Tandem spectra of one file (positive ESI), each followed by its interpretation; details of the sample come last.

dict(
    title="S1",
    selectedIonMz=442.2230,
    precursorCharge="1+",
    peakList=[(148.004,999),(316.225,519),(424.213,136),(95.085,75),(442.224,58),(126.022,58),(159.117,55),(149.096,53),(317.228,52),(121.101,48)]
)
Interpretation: Tentative composition C20H37NNaO6S+. Confidence 0.60. RT = 5.0 min.
Fragment ions: 95.085 C7H11+ | 121.101 C9H13+ | 126.022 C2H8NO3S+ | 149.096 C10H13O+ | 159.117 C12H15+ | 316.225 C18H31NNaO2+ | 424.213 C20H35NNaO5S+ (H2O lost) | 442.224 precursor

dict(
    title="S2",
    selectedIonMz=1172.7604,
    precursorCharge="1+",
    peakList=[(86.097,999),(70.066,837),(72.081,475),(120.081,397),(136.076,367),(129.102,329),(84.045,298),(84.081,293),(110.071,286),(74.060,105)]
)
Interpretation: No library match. No confident formula. Low-mass fragments fit 136.076 C8H10NO+, 120.081 C8H10N+, 86.097 C5H12N+, 84.081 C5H10N+, 84.045 C4H6NO+, 74.060 C3H8NO+, 72.081 C4H10N+, 70.066 C4H8N+. Possible markers: 136.076 (tyrosine immonium), 120.081 (phenylalanine immonium), 86.097 (leucine or isoleucine immonium). RT = 4.7 min

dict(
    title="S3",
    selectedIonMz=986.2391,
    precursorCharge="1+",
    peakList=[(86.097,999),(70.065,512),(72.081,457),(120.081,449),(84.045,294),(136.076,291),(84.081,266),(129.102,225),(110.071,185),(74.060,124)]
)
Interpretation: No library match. No confident formula. Low-mass fragments fit 120.081 C8H10N+, 110.071 C5H8N3+, 86.097 C5H12N+, 84.081 C5H10N+, 84.045 C4H6NO+, 74.060 C3H8NO+, 72.081 C4H10N+, 70.065 C4H8N+. Possible markers: 120.081 (phenylalanine immonium), 110.071 (histidine immonium), 86.097 (leucine or isoleucine immonium). RT = 5.1 min

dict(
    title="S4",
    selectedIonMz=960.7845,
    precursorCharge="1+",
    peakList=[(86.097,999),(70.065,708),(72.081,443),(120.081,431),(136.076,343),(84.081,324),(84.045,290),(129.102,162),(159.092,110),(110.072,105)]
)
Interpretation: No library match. No confident formula. Low-mass fragments fit 159.092 C10H11N2+, 136.076 C8H10NO+, 120.081 C8H10N+, 86.097 C5H12N+, 84.081 C5H10N+, 84.045 C4H6NO+, 72.081 C4H10N+, 70.065 C4H8N+. Possible markers: 136.076 (tyrosine immonium), 120.081 (phenylalanine immonium), 86.097 (leucine or isoleucine immonium). RT = 5.8 min

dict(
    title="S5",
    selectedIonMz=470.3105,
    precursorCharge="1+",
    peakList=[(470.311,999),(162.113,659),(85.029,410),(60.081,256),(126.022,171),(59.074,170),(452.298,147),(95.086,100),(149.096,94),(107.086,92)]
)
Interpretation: Tentative composition C25H44NO7+. Confidence 0.70. RT = 5.7 min.
Fragment ions: 60.081 C3H10N+ | 85.029 C4H5O2+ | 95.086 C7H11+ | 107.086 C8H11+ | 149.096 C10H13O+ | 162.113 C7H16NO3+ | 470.311 precursor

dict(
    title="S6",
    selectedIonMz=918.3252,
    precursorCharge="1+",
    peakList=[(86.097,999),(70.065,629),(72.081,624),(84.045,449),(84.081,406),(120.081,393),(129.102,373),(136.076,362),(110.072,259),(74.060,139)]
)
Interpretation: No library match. No confident formula. Low-mass fragments fit 136.076 C8H10NO+, 129.102 C6H13N2O+, 120.081 C8H10N+, 86.097 C5H12N+, 84.081 C5H10N+, 84.045 C4H6NO+, 74.060 C3H8NO+, 72.081 C4H10N+, 70.065 C4H8N+. Possible markers: 136.076 (tyrosine immonium), 120.081 (phenylalanine immonium), 86.097 (leucine or isoleucine immonium). RT = 5.0 min

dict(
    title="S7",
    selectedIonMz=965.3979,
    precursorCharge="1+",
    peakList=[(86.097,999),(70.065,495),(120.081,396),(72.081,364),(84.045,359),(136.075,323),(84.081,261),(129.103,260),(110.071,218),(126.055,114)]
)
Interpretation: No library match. No confident formula. Low-mass fragments fit 129.103 C6H13N2O+, 126.055 C6H8NO2+, 120.081 C8H10N+, 86.097 C5H12N+, 84.081 C5H10N+, 84.045 C4H6NO+, 72.081 C4H10N+, 70.065 C4H8N+. Possible markers: 120.081 (phenylalanine immonium), 86.097 (leucine or isoleucine immonium), 84.081 (lysine or pipecolate immonium). RT = 5.1 min

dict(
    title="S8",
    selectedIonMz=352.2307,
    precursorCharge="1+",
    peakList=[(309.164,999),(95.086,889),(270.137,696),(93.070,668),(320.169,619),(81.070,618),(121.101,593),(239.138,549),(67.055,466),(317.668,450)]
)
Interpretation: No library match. No confident formula. Low-mass fragments fit 121.101 C9H13+, 95.086 C7H11+, 93.070 C7H9+, 81.070 C6H9+, 67.055 C5H7+. RT = 5.3 min

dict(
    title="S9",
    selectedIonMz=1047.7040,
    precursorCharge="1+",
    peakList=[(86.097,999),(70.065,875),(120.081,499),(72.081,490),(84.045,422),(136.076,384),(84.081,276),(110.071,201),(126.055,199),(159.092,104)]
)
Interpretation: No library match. No confident formula. Low-mass fragments fit 159.092 C10H11N2+, 120.081 C8H10N+, 86.097 C5H12N+, 84.081 C5H10N+, 84.045 C4H6NO+, 72.081 C4H10N+, 70.065 C4H8N+. Possible markers: 120.081 (phenylalanine immonium), 86.097 (leucine or isoleucine immonium), 84.081 (lysine or pipecolate immonium). RT = 5.5 min

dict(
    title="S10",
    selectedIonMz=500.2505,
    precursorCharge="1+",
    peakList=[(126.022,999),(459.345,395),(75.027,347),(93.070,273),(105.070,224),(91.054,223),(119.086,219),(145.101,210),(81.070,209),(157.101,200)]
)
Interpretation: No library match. No confident formula. Low-mass fragments fit 157.101 C12H13+, 145.101 C11H13+, 119.086 C9H11+, 105.070 C8H9+, 93.070 C7H9+, 91.054 C7H7+, 81.070 C6H9+. Possible markers: 91.054 (benzyl or tropylium). RT = 5.2 min

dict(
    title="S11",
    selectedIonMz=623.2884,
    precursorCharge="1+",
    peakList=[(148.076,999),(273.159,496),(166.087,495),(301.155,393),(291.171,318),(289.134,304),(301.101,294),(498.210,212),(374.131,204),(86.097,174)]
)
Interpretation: Tentative composition C33H43N4O6S+. Confidence 0.66. RT = 4.5 min.
Fragment ions: 86.097 C5H12N+ | 148.076 C9H10NO+ | 166.087 C9H12NO2+ | 273.159 C16H21N2O2+ | 291.171 C16H23N2O3+ | 374.131 C22H20N3OS+ | 498.210 C31H32NO3S+

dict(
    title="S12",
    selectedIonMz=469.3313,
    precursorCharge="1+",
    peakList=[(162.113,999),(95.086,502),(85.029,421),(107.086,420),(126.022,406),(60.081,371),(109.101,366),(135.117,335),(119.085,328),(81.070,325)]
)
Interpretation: The ion is C30H45O4+. Confidence 0.99. RT = 5.4 min.
Fragment ions: 81.070 C6H9+ | 85.029 C4H5O2+ | 95.086 C7H11+ | 107.086 C8H11+ | 109.101 C8H13+ | 119.085 C9H11+ | 135.117 C10H15+
Ranked candidates for C30H44O4 [M+H]+: Schisanlactone E, C=C(C)C1CCC2C3(C)CCC(C(C)C4CC=C(C)C(=O)O4)C3(C)CCC23CC13CCC(=O)O: 6% | CC1(C(=O)O)CCC2(C)CCC3(C)C(=C2C1)CC(=O)C1C2(C)CCC(=O)C(C)(C)C2CCC13C: 5% | none of these: 89%

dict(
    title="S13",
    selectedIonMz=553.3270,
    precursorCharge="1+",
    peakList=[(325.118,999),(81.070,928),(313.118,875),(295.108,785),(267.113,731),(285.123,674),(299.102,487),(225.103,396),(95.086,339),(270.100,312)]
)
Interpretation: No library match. Tentative formulas, best first: C32H45N2O6+, score 0.38. Low-mass fragments fit 95.086 C7H11+, 81.070 C6H9+. RT = 6.1 min

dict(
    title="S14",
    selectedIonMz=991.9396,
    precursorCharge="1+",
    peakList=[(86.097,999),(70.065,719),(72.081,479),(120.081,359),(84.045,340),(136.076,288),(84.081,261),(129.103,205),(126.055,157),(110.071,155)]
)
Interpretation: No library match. No confident formula. Low-mass fragments fit 136.076 C8H10NO+, 129.103 C6H13N2O+, 126.055 C6H8NO2+, 120.081 C8H10N+, 110.071 C5H8N3+, 86.097 C5H12N+, 84.081 C5H10N+, 84.045 C4H6NO+, 72.081 C4H10N+, 70.065 C4H8N+. Possible markers: 136.076 (tyrosine immonium), 120.081 (phenylalanine immonium), 110.071 (histidine immonium). RT = 5.6 min

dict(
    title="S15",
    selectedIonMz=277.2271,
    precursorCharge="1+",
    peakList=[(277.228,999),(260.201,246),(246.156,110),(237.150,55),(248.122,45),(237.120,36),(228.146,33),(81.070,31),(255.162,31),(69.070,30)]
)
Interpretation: C17H29N2O+; most likely C17H28N2O as [M+H]+. No structure assigned. RT = 5.6 min
